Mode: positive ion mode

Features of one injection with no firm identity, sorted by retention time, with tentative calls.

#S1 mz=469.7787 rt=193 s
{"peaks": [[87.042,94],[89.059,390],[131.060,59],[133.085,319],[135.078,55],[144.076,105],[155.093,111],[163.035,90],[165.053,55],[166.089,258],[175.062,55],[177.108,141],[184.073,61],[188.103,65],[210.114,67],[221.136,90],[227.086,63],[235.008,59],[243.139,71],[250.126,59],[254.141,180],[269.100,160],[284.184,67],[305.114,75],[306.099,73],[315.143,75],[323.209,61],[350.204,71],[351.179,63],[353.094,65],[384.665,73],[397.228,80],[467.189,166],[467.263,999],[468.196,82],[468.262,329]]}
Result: Low-mass fragments fit 144.076 C5H10N3O2+, 131.060 C8H7N2+, 89.059 C4H9O2+. Often a marker: 89.059 (polyethylene glycol unit); isomers are possible. Formula: undetermined. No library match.

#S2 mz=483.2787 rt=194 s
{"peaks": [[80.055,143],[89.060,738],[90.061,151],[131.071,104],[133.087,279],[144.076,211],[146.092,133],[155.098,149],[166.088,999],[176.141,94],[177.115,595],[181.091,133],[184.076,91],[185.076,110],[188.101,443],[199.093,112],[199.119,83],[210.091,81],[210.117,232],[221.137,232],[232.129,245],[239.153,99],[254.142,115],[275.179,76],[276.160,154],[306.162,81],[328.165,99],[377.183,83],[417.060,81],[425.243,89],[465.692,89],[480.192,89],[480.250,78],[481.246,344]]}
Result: Low-mass fragments fit 146.092 C5H12N3O2+, 144.076 C5H10N3O2+, 89.060 C4H9O2+. Often a marker: 89.060 (polyethylene glycol unit); isomers are possible. Formula: undetermined. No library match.

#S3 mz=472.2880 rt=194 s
{"peaks": [[87.044,115,"C4H7O2+"],[89.059,719,"C4H9O2+"],[101.054,40],[102.069,169],[117.089,88],[124.080,177],[131.072,60],[133.085,999,"C6H13O3+"],[151.071,64],[155.099,383],[168.107,42],[175.073,44],[177.111,542,"C8H17O4+"],[178.115,68],[179.128,42],[199.125,192],[210.111,40,"C11H16NO3+"],[221.139,302],[223.130,59],[243.129,40],[254.147,40],[265.157,64],[272.110,48,"C12H18NO6+"],[309.117,54],[309.190,54,"C14H29O7+"],[354.164,59],[361.163,58],[369.098,43],[376.201,50],[397.242,42],[451.229,62],[469.245,144],[469.756,79],[470.230,114],[470.268,50]]}
Result: Ion formula probably C24H42NO8+. This scan alone may not settle the call. Estimated probability 0.67.
